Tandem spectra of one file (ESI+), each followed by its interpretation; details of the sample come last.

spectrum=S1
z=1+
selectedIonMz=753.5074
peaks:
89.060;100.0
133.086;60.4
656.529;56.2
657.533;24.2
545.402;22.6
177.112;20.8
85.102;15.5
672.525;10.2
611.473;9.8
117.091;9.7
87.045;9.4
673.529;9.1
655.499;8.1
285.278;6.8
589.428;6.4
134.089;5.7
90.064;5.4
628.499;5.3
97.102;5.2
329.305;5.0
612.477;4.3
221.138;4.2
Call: By mass alone: 117.091 C6H13O2+, 97.102 C7H13+, 89.060 C4H9O2+, 87.045 C4H7O2+, 85.102 C6H13+. Often a marker: 89.060 (polyethylene glycol unit); isomers are possible. RT = 365 s

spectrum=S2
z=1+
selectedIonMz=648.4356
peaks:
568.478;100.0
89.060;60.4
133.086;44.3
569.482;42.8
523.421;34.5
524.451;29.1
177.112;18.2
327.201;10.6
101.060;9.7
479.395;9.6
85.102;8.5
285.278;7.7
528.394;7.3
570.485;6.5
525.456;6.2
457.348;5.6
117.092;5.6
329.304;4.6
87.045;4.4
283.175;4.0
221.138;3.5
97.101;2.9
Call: Neutral losses: SO3 to 568.478. By mass alone: 117.092 C6H13O2+, 101.060 C5H9O2+, 89.060 C4H9O2+, 85.102 C6H13+. Often a marker: 89.060 (polyethylene glycol unit); isomers are possible. RT = 365 s

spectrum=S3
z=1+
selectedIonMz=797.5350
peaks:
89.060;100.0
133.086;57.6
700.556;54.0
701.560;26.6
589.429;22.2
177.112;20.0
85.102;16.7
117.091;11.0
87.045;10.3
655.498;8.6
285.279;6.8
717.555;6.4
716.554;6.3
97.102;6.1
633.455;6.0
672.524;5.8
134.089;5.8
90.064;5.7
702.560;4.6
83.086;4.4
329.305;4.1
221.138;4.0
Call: By mass alone: 117.091 C6H13O2+, 97.102 C7H13+, 89.060 C4H9O2+, 87.045 C4H7O2+, 85.102 C6H13+. Often a marker: 89.060 (polyethylene glycol unit); isomers are possible. RT = 365 s

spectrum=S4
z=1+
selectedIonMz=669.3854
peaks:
589.428;100.0 "C30H62NaO9+ (SO3 lost)"
545.402;77.0 "C28H58NaO8+ (C2H4O4S lost)"
590.432;39.5
546.406;13.5
591.434;5.4
87.045;2.3
89.060;2.3
Call: [M+Na]+ of C30H62O12S; a weak lead is CCCCCCCCCCCCCCOCCOCCOCCOCCOCCOCCOCCOCCOS(=O)(=O)O or something close to it. Confidence 0.62. RT = 365 s.
Chance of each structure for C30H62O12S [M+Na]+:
  CCCCCCCCCCCCCCOCCOCCOCCOCCOCCOCCOCCOCCOS(=O)(=O)O: 62%
  something else: 38%

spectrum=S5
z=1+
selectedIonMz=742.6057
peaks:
365.196;100.0
131.107;88.5 "C7H15O2+"
221.081;77.2 "C12H13O4+"
293.138;65.5 "C16H21O5+"
149.023;30.8 "C8H5O3+"
366.199;27.0
149.117;23.4 "C7H17O3+"
145.122;21.9 "C8H17O2+"
89.060;18.7
203.164;17.6 "C11H23O3+"
294.142;12.7
129.091;12.0 "C7H13O2+"
221.174;11.9 "C11H25O4+"
222.084;11.8
203.070;10.3 "C12H11O3+"
167.034;9.3 "C8H7O4+"
447.347;7.9
293.231;7.9
87.045;7.8 "C4H7O2+"
132.110;7.3
275.222;7.0 "C15H31O4+"
163.133;5.5 "C8H19O3+"
Call: Ion C39H84NO11+, likely [M+NH4]+ of C39H80O11; structure open. Class: Organooxygen compounds. A better scan would help confirm this. Confidence 0.76. RT = 366 s

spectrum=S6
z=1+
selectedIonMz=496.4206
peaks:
89.060;100.0
133.086;53.4
479.394;18.7 "C26H55O7+ (NH3 lost)"
85.102;17.3 "C6H13+"
177.112;16.0
283.175;12.3 "C12H27O7+"
87.045;7.6 "C4H7O2+"
480.398;7.0
97.102;5.7 "C7H13+"
285.279;4.8
90.063;4.8
134.089;4.7
83.086;4.1 "C6H11+"
111.117;3.7
117.091;3.6
195.122;3.3
329.306;2.8
239.148;2.8
447.347;2.7
99.118;2.6
107.072;2.6
178.118;2.4
Call: [M+NH4]+ of C26H54O7; a weak lead is 3,6,9,12,15,18-Hexaoxadotriacontan-1-ol, CCCCCCCCCCCCCCOCCOCCOCCOCCOCCOCCO or something close to it. Class: Organooxygen compounds. Confidence 0.59. RT = 366 s.
Chance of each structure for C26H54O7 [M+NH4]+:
  3,6,9,12,15,18-Hexaoxadotriacontan-1-ol, CCCCCCCCCCCCCCOCCOCCOCCOCCOCCOCCO: 59%
  something else: 41%

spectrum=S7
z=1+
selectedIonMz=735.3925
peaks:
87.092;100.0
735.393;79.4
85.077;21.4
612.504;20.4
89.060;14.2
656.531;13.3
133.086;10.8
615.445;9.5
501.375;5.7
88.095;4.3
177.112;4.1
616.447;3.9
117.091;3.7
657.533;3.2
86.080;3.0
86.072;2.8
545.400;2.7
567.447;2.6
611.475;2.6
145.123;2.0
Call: By mass alone: 89.060 C4H9O2+, 87.092 C4H11N2+, 85.077 C4H9N2+. RT = 367 s

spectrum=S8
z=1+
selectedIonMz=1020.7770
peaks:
173.154;100.0 "C10H21O2+"
115.112;66.6 "C7H15O+"
117.091;51.7 "C6H13O2+"
174.157;13.3
231.196;10.4 "C13H27O3+"
447.347;9.4 "C28H47O4+"
101.097;9.3 "C6H13O+"
175.133;9.3 "C9H19O3+"
115.076;7.1 "C6H11O2+"
89.060;6.0 "C4H9O2+"
87.045;6.0 "C4H7O2+"
116.115;5.8
99.082;4.6
159.140;4.2
97.103;4.0
233.178;4.0
448.354;2.5
Call: Tentative composition C52H110NO17+. Confidence 0.64. RT = 368 s.
Chance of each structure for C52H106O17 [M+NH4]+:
  CCCCOCC(C)OCC(C)OCC(C)OCC(C)OCC(C)OCC(C)OCC(C)OCC(C)OCC(C)OCC(C)OCC(C)OCC(C)OCC(C)OCC(C)OCC(C)OCC(C)O: 48%
  something else: 52%

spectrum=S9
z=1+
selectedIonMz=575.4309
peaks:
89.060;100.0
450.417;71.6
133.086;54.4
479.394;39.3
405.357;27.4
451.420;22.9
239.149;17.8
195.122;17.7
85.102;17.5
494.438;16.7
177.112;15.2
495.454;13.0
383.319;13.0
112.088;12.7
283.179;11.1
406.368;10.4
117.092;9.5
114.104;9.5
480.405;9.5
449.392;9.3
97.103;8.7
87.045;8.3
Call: By mass alone: 89.060 C4H9O2+, 85.102 C6H13+. Often a marker: 89.060 (polyethylene glycol unit); isomers are possible. RT = 372 s

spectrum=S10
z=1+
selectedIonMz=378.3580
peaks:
89.060;100.0
151.097;81.3 "C6H15O4+"
133.086;28.0
85.102;16.3 "C6H13+"
361.331;16.3 "C21H45O4+ (NH3 lost)"
152.100;6.0
362.334;5.8
90.064;4.9
107.071;4.9 "C4H11O3+"
97.102;3.3
87.045;2.6
83.086;2.3
Call: [M+NH4]+ of C21H44O4; a weak lead is 2-[2-(2-pentadecoxyethoxy)ethoxy]ethanol, CCCCCCCCCCCCCCCOCCOCCOCCO or something close to it. Class: Organooxygen compounds. Confidence 0.66. RT = 372 s.
Chance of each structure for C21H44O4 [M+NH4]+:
  2-[2-(2-pentadecoxyethoxy)ethoxy]ethanol, CCCCCCCCCCCCCCCOCCOCCOCCO: 66%
  something else: 34%

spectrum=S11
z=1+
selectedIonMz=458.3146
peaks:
151.096;100.0 "C6H15O4+"
89.060;98.9 "C4H9O2+"
361.331;59.1 "C21H45O4+ (H3NO3S lost)"
133.086;31.2 "C6H13O3+"
362.335;17.4
85.102;14.2 "C6H13+"
152.100;7.7
107.071;6.8 "C4H11O3+"
90.064;5.1
97.102;3.0
447.347;2.8
83.086;2.4
299.294;2.3
134.089;2.2
Call: Likely 2-[2-(2-pentadecoxyethoxy)ethoxy]ethyl hydrogen sulfate, CCCCCCCCCCCCCCCOCCOCCOCCOS(=O)(=O)O or a close isomer (C21H44O7S, [M+NH4]+). Class: Organic sulfuric acids and derivatives. Confidence 0.71. RT = 373 s.
Chance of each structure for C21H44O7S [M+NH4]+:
  2-[2-(2-pentadecoxyethoxy)ethoxy]ethyl hydrogen sulfate, CCCCCCCCCCCCCCCOCCOCCOCCOS(=O)(=O)O: 71%
  something else: 29%

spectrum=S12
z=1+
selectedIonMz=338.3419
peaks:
338.341;100.0 "C22H44NO+ (precursor)"
97.102;57.5 "C7H13+"
83.086;50.7 "C6H11+"
81.071;35.2 "C6H9+"
95.086;34.7 "C7H11+"
303.304;34.4 "C22H39+ (H2O + NH3 lost)"
111.117;33.7 "C8H15+"
321.315;30.2 "C22H41O+ (NH3 lost)"
121.101;28.3 "C9H13+"
109.101;24.5 "C8H13+"
135.117;23.1 "C10H15+"
149.133;18.9 "C11H17+ (C11H27NO lost)"
85.102;18.8 "C6H13+"
107.086;17.8 "C8H11+"
114.092;17.3 "C6H12NO+"
97.065;17.0 "C6H9O+"
111.081;16.9 "C7H11O+"
100.076;15.8 "C5H10NO+"
123.117;14.4 "C9H15+"
284.294;13.5 "C18H38NO+ (C4H6 lost)"
125.133;12.5 "C9H17+"
163.150;11.7
Call: Ion C22H44NO+, likely [M+H]+ of C22H43NO; structure open. Class: Fatty Acyls. Confidence 0.97. RT = 374 s

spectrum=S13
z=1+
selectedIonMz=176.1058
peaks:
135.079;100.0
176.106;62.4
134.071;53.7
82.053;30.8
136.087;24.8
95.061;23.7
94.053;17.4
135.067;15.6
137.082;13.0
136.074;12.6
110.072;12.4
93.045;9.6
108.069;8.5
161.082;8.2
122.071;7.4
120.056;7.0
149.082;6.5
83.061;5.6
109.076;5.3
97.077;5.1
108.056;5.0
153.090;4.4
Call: By mass alone: 136.087 C7H10N3+, 135.067 C6H7N4+, 134.071 C7H8N3+, 122.071 C6H8N3+, 120.056 C6H6N3+, 110.072 C5H8N3+, 109.076 C6H9N2+, 97.077 C5H9N2+. RT = 375 s

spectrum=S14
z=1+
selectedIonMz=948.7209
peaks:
89.060;100.0 "C4H9O2+"
133.086;52.8 "C6H13O3+"
85.102;20.3 "C6H13+"
177.112;19.3 "C8H17O4+"
87.045;15.9 "C4H7O2+"
117.091;14.5 "C6H13O2+"
97.102;9.2 "C7H13+"
823.590;6.3
131.072;5.4
90.064;4.2
107.072;4.0
83.087;4.0
341.344;3.5
175.098;3.2
824.588;2.3
99.118;2.3
447.353;2.0
135.103;2.0
Call: Ion C48H102NO16+, likely [M+NH4]+ of C48H98O16; structure open. Confidence 0.89. RT = 376 s.
Chance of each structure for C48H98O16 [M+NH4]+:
  CCCCCCCCCCCCCCCCCCOCCOCCOCCOCCOCCOCCOCCOCCOCCOCCOCCOCCOCCOCCOCCO: 48%
  something else: 52%

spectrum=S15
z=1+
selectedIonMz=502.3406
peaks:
89.060;100.0 "C4H9O2+"
405.357;90.2 "C23H49O5+ (H3NO3S lost)"
195.123;52.5 "C8H19O5+"
133.086;48.6 "C6H13O3+"
406.361;28.9
85.102;16.3 "C6H13+"
177.112;12.2 "C8H17O4+"
107.071;7.0 "C4H11O3+"
151.096;6.8 "C6H15O4+"
196.126;5.5
90.063;4.5
97.102;3.9
299.294;3.4
134.089;3.4
83.086;3.0
407.364;2.8
Call: [M+NH4]+ of C23H48O8S; a weak lead is CCCCCCCCCCCCCCCOCCOCCOCCOCCOS(=O)(=O)O or something close to it. Class: Organic sulfuric acids and derivatives. Confidence 0.65. RT = 376 s.
Chance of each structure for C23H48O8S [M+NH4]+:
  CCCCCCCCCCCCCCCOCCOCCOCCOCCOS(=O)(=O)O: 65%
  something else: 35%

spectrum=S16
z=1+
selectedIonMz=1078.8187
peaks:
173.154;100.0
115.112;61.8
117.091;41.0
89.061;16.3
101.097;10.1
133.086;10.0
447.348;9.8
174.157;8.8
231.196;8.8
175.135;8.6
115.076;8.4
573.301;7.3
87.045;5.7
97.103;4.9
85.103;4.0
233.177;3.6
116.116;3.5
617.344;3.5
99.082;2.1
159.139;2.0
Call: By mass alone: 117.091 C6H13O2+, 115.112 C7H15O+, 115.076 C6H11O2+, 101.097 C6H13O+. RT = 376 s

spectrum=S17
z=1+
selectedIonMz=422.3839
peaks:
89.060;100.0
133.086;44.8
195.123;42.6 "C8H19O5+"
405.357;30.3 "C23H49O5+ (NH3 lost)"
85.102;17.2 "C6H13+"
180.990;12.4
177.112;10.8
87.045;9.8 "C4H7O2+"
406.361;9.4
107.072;8.4
151.097;7.4 "C6H15O4+"
196.129;4.8
90.065;4.5
97.102;4.0 "C7H13+"
83.086;3.4
152.995;3.0
99.118;3.0
162.979;2.9
134.091;2.5
111.118;2.3
299.301;2.1
337.188;2.1
Call: [M+NH4]+ of C23H48O5; a weak lead is 2-[2-[2-(2-pentadecoxyethoxy)ethoxy]ethoxy]ethanol, CCCCCCCCCCCCCCCOCCOCCOCCOCCO or something close to it. Class: Organooxygen compounds. Confidence 0.53. RT = 376 s.
Chance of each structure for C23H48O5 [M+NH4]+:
  2-[2-[2-(2-pentadecoxyethoxy)ethoxy]ethoxy]ethanol, CCCCCCCCCCCCCCCOCCOCCOCCOCCO: 53%
  something else: 47%

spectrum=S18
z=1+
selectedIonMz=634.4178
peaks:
89.060;100.0 "C4H9O2+"
133.086;63.7 "C6H13O3+"
537.436;37.7 "C29H61O8+ (H3NO3S lost)"
177.112;21.1 "C8H17O4+"
85.102;17.9 "C6H13+"
327.201;16.0
538.439;15.6
554.462;13.5
471.366;8.6
555.465;7.0
117.091;6.9 "C6H13O2+"
299.294;6.4 "C19H39O2+"
87.045;5.8 "C4H7O2+"
97.102;5.6 "C7H13+"
343.320;5.3 "C21H43O3+"
221.138;5.2 "C10H21O5+"
90.064;4.3
134.089;3.8
283.175;3.2
83.086;3.1
85.077;2.9
328.204;2.9
Call: Ion C29H64NO11S+, likely [M+NH4]+ of C29H60O11S; structure open. Confidence 0.87. RT = 377 s.
Chance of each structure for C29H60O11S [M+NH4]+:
  CCCCCCCCCCCCCCCOCCOCCOCCOCCOCCOCCOCCOS(=O)(=O)O (in silico): 15%
  something else: 85%

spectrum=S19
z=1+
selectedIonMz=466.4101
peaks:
89.060;100.0
133.086;60.3
239.149;27.2 "C10H23O6+"
449.384;25.3 "C25H53O6+ (NH3 lost)"
85.102;18.5 "C6H13+"
177.112;12.4
450.387;9.9
87.045;7.1 "C4H7O2+"
90.064;5.8
151.096;4.9 "C6H15O4+"
97.102;4.6 "C7H13+"
134.089;4.0
195.123;4.0 "C8H19O5+"
299.294;3.8
240.152;3.5
83.086;3.5
111.117;2.7
107.071;2.6
447.346;2.4
99.117;2.3
Call: [M+NH4]+ of C25H52O6; a weak lead is CCCCCCCCCCCCCCCOCCOCCOCCOCCOCCO or something close to it. Class: Organooxygen compounds. Confidence 0.54. RT = 377 s.
Chance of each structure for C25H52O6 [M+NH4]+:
  CCCCCCCCCCCCCCCOCCOCCOCCOCCOCCO: 54%
  something else: 46%

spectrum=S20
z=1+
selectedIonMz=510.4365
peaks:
89.060;100.0
133.086;56.8
85.102;18.2 "C6H13+"
177.112;17.4
283.175;16.7 "C12H27O7+"
493.410;16.6 "C27H57O7+ (NH3 lost)"
494.414;6.8
97.102;6.3 "C7H13+"
87.045;5.9 "C4H7O2+"
90.064;5.8
299.294;5.4
134.089;4.4
83.086;4.1 "C6H11+"
117.091;3.2
239.149;3.0
111.117;2.8
195.123;2.7
284.178;2.4
99.117;2.2
107.071;2.1
Call: [M+NH4]+ of C27H56O7; a weak lead is CCCCCCCCCCCCCCCOCCOCCOCCOCCOCCOCCO or something close to it. Class: Organooxygen compounds. Confidence 0.51. RT = 378 s.
Chance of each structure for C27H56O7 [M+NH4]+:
  CCCCCCCCCCCCCCCOCCOCCOCCOCCOCCOCCO: 51%
  something else: 49%

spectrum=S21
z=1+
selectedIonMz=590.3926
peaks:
89.060;100.0 "C4H9O2+"
133.086;57.2 "C6H13O3+"
493.410;49.6 "C27H57O7+ (H3NO3S lost)"
177.112;19.1 "C8H17O4+"
283.175;18.6 "C12H27O7+"
85.102;17.4 "C6H13+"
494.413;17.1
299.294;7.2 "C19H39O2+"
510.436;6.5
97.102;5.3 "C7H13+"
90.064;4.8
134.089;4.3
117.091;4.1 "C6H13O2+"
87.045;3.8
83.086;3.6
511.439;3.1
111.117;3.0
239.149;2.7
343.321;2.6
107.071;2.6
284.179;2.5
99.117;2.5
Call: Tentative composition C27H60NO10S+. Confidence 0.63. RT = 379 s.
Chance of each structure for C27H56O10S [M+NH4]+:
  CCCCCCCCCCCCCCCOCCOCCOCCOCCOCCOCCOS(=O)(=O)O: 49%
  something else: 51%

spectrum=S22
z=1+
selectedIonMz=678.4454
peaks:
89.060;100.0 "C4H9O2+"
133.086;59.4 "C6H13O3+"
581.462;27.7 "C31H65O9+ (H3NO3S lost)"
177.112;20.6 "C8H17O4+"
85.102;16.5 "C6H13+"
598.489;16.2
582.466;10.4
371.227;7.7
117.091;7.4 "C6H13O2+"
599.491;6.8
299.294;6.4 "C19H39O2+"
97.102;6.1 "C7H13+"
87.045;5.9 "C4H7O2+"
90.064;4.7
343.321;4.6 "C21H43O3+"
83.086;4.0
221.138;3.8
134.089;3.8
111.117;3.2
515.391;3.2
283.174;2.8
99.117;2.3
Call: Ion C31H68NO12S+, likely [M+NH4]+ of C31H64O12S; structure open. Confidence 0.78. RT = 379 s.
Chance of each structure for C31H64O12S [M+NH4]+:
  CCCCCCCCCCCCCCCOCCOCCOCCOCCOCCOCCOCCOCCOS(=O)(=O)O (in silico): 17%
  something else: 83%

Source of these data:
Source given for the study: Homo sapiens
Instrument: Q Exactive
Preparation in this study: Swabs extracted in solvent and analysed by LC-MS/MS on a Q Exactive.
Material: car surface swab
Area: driver
Project: MS Group 3 through 3
